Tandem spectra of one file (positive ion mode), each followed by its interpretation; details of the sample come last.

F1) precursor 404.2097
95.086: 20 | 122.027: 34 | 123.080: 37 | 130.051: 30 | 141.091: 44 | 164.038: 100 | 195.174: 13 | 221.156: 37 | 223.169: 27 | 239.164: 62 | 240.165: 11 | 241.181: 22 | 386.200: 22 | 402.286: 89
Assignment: C19H34NO6S+; most likely C19H33NO6S as [M+H]+. No structure assigned. Class: Carboxylic acids and derivatives. Confidence 0.79. Eluted at 296 s.
Assigned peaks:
386.200 = C19H32NO5S+
241.181 = C14H25O3+
239.164 = C14H23O3+
223.169 = C14H23O2+
195.174 = C13H23O+
164.038 = C5H10NO3S+
141.091 = C8H13O2+
130.051 = C5H8NO3+
123.080 = C8H11O+
122.027 = C3H8NO2S+
95.086 = C7H11+

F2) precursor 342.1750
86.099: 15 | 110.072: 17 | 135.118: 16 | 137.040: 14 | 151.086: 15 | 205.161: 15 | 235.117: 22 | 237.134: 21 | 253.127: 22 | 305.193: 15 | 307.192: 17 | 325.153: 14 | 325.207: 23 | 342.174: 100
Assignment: Best ion formula, uncertain: C17H28NO4S+. This scan alone may not settle the call. Confidence 0.70. Eluted at 298 s.
Assigned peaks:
342.174 = precursor
253.127 = C14H21O2S+
235.117 = C14H19OS+
137.040 = C8H9S+
135.118 = C10H15+

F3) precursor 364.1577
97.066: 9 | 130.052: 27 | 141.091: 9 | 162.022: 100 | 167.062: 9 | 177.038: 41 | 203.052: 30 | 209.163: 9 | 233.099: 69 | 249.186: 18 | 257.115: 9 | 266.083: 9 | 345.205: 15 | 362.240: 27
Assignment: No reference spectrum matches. No formula scored well. Eluted at 299 s.

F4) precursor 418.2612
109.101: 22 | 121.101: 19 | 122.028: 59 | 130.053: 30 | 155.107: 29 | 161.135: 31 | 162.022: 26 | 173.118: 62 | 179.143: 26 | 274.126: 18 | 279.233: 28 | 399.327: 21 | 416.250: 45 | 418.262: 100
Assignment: Best ion formula, uncertain: C21H40NO5S+. Confidence 0.58. Eluted at 299 s.
Assigned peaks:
418.262 = precursor
279.233 = C18H31O2+
179.143 = C12H19O+
173.118 = C9H17O3+
162.022 = C5H8NO3S+
161.135 = C9H21S+
155.107 = C9H15O2+
122.028 = C3H8NO2S+
121.101 = C9H13+
109.101 = C8H13+

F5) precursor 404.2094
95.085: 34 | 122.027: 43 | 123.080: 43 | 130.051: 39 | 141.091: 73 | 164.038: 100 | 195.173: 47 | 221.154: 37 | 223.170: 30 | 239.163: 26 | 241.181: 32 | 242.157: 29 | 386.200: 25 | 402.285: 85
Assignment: Best ion formula, uncertain: C19H34NO6S+. Confidence 0.60. Eluted at 300 s.
Assigned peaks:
386.200 = C19H32NO5S+
242.157 = C13H24NOS+
241.181 = C14H25O3+
239.163 = C14H23O3+
223.170 = C14H23O2+
221.154 = C14H21O2+
195.173 = C13H23O+
164.038 = C5H10NO3S+
141.091 = C8H13O2+
130.051 = C5H8NO3+
123.080 = C8H11O+
122.027 = C3H8NO2S+
95.085 = C7H11+

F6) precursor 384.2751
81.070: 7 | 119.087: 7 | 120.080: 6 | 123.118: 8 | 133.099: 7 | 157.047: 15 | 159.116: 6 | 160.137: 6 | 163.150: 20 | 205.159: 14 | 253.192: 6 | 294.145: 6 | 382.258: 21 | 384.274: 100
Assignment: Best ion formula, uncertain: C21H38NO5+. This scan alone may not settle the call. Eluted at 300 s.

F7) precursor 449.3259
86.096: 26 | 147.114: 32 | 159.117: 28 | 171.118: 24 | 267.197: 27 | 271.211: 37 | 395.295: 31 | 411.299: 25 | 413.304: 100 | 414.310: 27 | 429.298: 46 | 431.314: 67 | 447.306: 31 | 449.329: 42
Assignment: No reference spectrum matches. No formula scored well. Neutral losses: H2O to 431.314, 2 H2O to 413.304, 3 H2O to 395.295. Low-mass fragments fit 86.096 C5H12N+. Often a marker: 86.096 (leucine or isoleucine immonium); isomers are possible. Eluted at 301 s.

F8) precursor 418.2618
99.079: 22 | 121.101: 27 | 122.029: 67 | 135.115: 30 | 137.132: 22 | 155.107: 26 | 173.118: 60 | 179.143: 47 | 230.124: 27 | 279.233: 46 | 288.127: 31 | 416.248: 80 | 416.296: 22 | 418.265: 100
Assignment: Best ion formula, uncertain: C21H40NO5S+. Confidence 0.58. Eluted at 302 s.
Assigned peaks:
418.265 = precursor
288.127 = C13H22NO4S+
279.233 = C18H31O2+
179.143 = C12H19O+
173.118 = C9H17O3+
155.107 = C9H15O2+
137.132 = C10H17+
122.029 = C3H8NO2S+
121.101 = C9H13+
99.079 = C6H11O+

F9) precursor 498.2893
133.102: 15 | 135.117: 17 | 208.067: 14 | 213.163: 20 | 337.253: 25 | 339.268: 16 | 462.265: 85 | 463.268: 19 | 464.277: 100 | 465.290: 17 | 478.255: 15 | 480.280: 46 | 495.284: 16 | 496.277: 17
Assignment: The ion is C26H44NO6S+. Class: Steroids and steroid derivatives. Confidence 0.91. Eluted at 303 s.
Assigned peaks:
480.280 = C26H42NO5S+
462.265 = C26H40NO4S+
213.163 = C16H21+
135.117 = C10H15+
133.102 = C10H13+

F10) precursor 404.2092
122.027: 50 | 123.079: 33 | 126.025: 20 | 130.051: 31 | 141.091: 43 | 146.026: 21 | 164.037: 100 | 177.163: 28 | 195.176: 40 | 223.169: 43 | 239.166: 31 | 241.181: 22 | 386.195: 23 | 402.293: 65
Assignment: Best ion formula, uncertain: C19H34NO6S+. Confidence 0.58. Eluted at 304 s.
Assigned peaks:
241.181 = C14H25O3+
239.166 = C14H23O3+
223.169 = C14H23O2+
195.176 = C13H23O+
177.163 = C13H21+
164.037 = C5H10NO3S+
146.026 = C5H8NO2S+
141.091 = C8H13O2+
130.051 = C5H8NO3+
123.079 = C8H11O+
122.027 = C3H8NO2S+

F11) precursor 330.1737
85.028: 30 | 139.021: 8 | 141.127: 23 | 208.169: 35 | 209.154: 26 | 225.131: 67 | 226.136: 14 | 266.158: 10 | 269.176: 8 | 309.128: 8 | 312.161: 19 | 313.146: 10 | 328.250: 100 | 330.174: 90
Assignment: Best ion formula, uncertain: C16H28NO4S+. Confidence 0.70. Eluted at 304 s.
Assigned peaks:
330.174 = precursor
313.146 = C16H25O4S+
312.161 = C16H26NO3S+
269.176 = C15H25O4+
266.158 = C15H24NOS+
225.131 = C13H21OS+
209.154 = C13H21O2+
208.169 = C13H22NO+
141.127 = C9H17O+
139.021 = C7H7OS+
85.028 = C4H5O2+

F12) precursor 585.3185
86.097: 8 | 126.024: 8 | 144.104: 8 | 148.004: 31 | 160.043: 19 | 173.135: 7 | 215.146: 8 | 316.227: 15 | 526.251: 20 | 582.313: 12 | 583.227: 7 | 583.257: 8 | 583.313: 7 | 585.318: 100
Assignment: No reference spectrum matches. No formula scored well. Low-mass fragments fit 86.097 C5H12N+. Often a marker: 86.097 (leucine or isoleucine immonium); isomers are possible. Eluted at 307 s.

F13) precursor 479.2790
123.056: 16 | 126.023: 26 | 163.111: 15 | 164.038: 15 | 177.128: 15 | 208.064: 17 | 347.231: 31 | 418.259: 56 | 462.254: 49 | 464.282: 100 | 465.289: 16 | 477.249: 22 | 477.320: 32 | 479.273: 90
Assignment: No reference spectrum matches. No formula scored well. Neutral losses: NH3 to 462.254. Eluted at 307 s.

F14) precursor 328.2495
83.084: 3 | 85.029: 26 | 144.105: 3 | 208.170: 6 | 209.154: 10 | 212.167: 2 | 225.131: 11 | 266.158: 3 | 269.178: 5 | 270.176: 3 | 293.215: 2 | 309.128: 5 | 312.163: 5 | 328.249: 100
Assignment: Best ion formula, uncertain: C18H34NO4+. Confidence 0.63. Eluted at 307 s.
Assigned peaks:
328.249 = precursor
212.167 = C12H22NO2+
209.154 = C13H21O2+
208.170 = C13H22NO+
85.029 = C4H5O2+
83.084 = C6H11+

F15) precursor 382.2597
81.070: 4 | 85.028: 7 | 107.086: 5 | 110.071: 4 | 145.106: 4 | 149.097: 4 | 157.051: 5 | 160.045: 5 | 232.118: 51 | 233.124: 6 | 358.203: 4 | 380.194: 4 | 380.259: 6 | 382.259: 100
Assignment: Best ion formula, uncertain: C21H36NO5+. This scan alone may not settle the call. Confidence 0.79. Eluted at 307 s.
Assigned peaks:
382.259 = precursor
232.118 = C10H18NO5+
157.051 = C7H9O4+
149.097 = C10H13O+
107.086 = C8H11+
85.028 = C4H5O2+
81.070 = C6H9+

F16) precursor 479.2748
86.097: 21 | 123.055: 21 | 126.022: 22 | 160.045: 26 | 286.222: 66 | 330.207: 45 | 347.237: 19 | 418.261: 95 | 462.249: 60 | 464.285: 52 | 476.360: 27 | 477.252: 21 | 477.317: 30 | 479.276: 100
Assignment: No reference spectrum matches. No formula scored well. Neutral losses: NH3 to 462.249. Low-mass fragments fit 86.097 C5H12N+. Often a marker: 86.097 (leucine or isoleucine immonium); isomers are possible. Eluted at 308 s.

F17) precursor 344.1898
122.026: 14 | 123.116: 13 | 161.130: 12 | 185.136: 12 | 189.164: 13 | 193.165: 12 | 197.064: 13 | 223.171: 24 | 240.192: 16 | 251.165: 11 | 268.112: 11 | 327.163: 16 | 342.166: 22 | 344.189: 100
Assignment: Best ion formula, uncertain: C17H30NO4S+. This scan alone may not settle the call. Confidence 0.72. Eluted at 309 s.
Assigned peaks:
344.189 = precursor
327.163 = C17H27O4S+
251.165 = C15H23O3+
223.171 = C14H23O2+
197.064 = C10H13O2S+
189.164 = C14H21+
185.136 = C11H21S+
123.116 = C9H15+
122.026 = C3H8NO2S+

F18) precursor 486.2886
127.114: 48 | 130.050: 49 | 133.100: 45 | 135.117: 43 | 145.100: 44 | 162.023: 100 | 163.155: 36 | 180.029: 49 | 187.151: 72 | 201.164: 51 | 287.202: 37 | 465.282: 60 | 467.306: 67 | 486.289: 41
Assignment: Best ion formula, uncertain: C25H44NO6S+. This scan alone may not settle the call. Confidence 0.70. Eluted at 309 s.
Assigned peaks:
486.289 = precursor
201.164 = C15H21+
187.151 = C11H23S+
180.029 = C8H6NO4+
162.023 = C5H8NO3S+
145.100 = C11H13+
135.117 = C10H15+
133.100 = C10H13+

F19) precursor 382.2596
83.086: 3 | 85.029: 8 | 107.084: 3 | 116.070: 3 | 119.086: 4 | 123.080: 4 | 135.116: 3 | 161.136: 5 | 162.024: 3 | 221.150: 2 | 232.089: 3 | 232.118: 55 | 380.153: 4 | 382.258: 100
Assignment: Best ion formula, uncertain: C21H36NO5+. This scan alone may not settle the call. Confidence 0.81. Eluted at 310 s.
Assigned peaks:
382.258 = precursor
232.118 = C10H18NO5+
135.116 = C10H15+
123.080 = C8H11O+
119.086 = C9H11+
116.070 = C5H10NO2+
107.084 = C8H11+
85.029 = C4H5O2+
83.086 = C6H11+

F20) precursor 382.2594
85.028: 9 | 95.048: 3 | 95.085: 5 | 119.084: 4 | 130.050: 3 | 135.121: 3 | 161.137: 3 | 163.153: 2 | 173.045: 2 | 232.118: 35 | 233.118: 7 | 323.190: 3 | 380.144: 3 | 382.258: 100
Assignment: Best ion formula, uncertain: C21H36NO5+. This scan alone may not settle the call. Confidence 0.81. Eluted at 311 s.
Assigned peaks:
382.258 = precursor
232.118 = C10H18NO5+
173.045 = C7H9O5+
130.050 = C5H8NO3+
119.084 = C9H11+
95.085 = C7H11+
95.048 = C6H7O+
85.028 = C4H5O2+

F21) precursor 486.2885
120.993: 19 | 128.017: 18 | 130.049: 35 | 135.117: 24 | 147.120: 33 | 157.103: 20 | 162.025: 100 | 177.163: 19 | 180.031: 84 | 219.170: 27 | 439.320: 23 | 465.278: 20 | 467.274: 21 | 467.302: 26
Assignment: Best ion formula, uncertain: C25H44NO6S+. Confidence 0.60. Eluted at 311 s.
Assigned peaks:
180.031 = C5H10NO4S+
177.163 = C13H21+
157.103 = C9H17S+
147.120 = C8H19S+
135.117 = C10H15+
130.049 = C5H8NO3+

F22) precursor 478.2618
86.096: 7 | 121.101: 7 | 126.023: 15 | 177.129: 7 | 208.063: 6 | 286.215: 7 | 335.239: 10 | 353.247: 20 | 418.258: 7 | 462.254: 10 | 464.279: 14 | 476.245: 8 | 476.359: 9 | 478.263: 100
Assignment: Best ion formula, uncertain: C26H40NO5S+. Class: Steroids and steroid derivatives. Confidence 0.63. Eluted at 312 s.
Assigned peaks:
478.263 = precursor
286.215 = C19H28NO+
208.063 = C7H14NO4S+
126.023 = C2H8NO3S+
121.101 = C9H13+
86.096 = C5H12N+

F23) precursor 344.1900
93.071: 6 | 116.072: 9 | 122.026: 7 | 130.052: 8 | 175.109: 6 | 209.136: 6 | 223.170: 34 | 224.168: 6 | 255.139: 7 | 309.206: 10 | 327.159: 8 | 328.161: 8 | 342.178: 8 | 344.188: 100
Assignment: Best ion formula, uncertain: C17H30NO4S+. This scan alone may not settle the call. Eluted at 312 s.

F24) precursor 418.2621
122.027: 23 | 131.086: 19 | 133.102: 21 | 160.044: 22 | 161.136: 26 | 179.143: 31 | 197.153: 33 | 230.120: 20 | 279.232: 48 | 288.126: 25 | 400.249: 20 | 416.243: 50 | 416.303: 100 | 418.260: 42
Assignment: Best ion formula, uncertain: C21H40NO5S+. This scan alone may not settle the call. Confidence 0.78. Eluted at 312 s.
Assigned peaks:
418.260 = precursor
400.249 = C21H38NO4S+
288.126 = C13H22NO4S+
279.232 = C18H31O2+
230.120 = C11H20NO2S+
197.153 = C12H21O2+
179.143 = C12H19O+
161.136 = C9H21S+
160.044 = C6H10NO2S+
133.102 = C10H13+
131.086 = C10H11+
122.027 = C3H8NO2S+

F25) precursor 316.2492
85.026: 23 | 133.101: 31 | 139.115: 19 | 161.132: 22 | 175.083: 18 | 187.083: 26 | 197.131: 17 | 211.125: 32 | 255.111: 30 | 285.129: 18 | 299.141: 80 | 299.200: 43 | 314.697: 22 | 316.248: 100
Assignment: Best ion formula, uncertain: C17H34NO4+. This scan alone may not settle the call. Much of the strong signal is not assigned to this ion. Eluted at 313 s.

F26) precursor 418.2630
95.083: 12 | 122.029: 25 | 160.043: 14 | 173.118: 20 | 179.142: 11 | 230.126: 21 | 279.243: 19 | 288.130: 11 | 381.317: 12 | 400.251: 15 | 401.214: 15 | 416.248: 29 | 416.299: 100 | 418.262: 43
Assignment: Best ion formula, uncertain: C21H40NO5S+. This scan alone may not settle the call. Eluted at 314 s.

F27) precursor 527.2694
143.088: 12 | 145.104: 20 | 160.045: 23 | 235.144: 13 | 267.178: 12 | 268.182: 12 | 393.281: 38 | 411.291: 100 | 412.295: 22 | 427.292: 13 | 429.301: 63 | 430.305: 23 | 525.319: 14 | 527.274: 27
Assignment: Best ion formula, uncertain: C27H43O8S+. This scan alone may not settle the call. Confidence 0.83. Eluted at 314 s.
Assigned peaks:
429.301 = C27H41O4+
427.292 = C24H43O4S+
411.291 = C24H43O3S+
145.104 = C8H17S+
143.088 = C8H15S+

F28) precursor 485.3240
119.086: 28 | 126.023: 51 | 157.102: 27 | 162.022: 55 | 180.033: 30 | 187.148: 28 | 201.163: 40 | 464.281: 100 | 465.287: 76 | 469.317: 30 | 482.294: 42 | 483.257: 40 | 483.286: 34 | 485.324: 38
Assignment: Best ion formula, uncertain: C30H45O5+. This scan alone may not settle the call. Much of the strong signal is not assigned to this ion. Eluted at 314 s.

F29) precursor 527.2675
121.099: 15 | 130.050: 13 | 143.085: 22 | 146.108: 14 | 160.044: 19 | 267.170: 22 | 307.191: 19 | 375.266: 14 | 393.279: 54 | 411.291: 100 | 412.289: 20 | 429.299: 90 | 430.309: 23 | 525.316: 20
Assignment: Best ion formula, uncertain: C27H43O8S+. Confidence 0.60. Eluted at 315 s.
Assigned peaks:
429.299 = C27H41O4+
411.291 = C24H43O3S+
393.279 = C24H41O2S+
143.085 = C11H11+
121.099 = C9H13+

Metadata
Source: Mus musculus
MS platform: maXis
Health: NASH, obesity, HCC,CD8KO, ABX
Time: 11 months
Genotype: Cd8a knockout
Treatment: high-fat diet
Material: feces
Method: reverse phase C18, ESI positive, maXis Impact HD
Antibiotics: ampicillin, vancomycin, neomycin, metronidazole
Extract: ethanol-water (9:1)
Strain: C57Bl/6
Dataset: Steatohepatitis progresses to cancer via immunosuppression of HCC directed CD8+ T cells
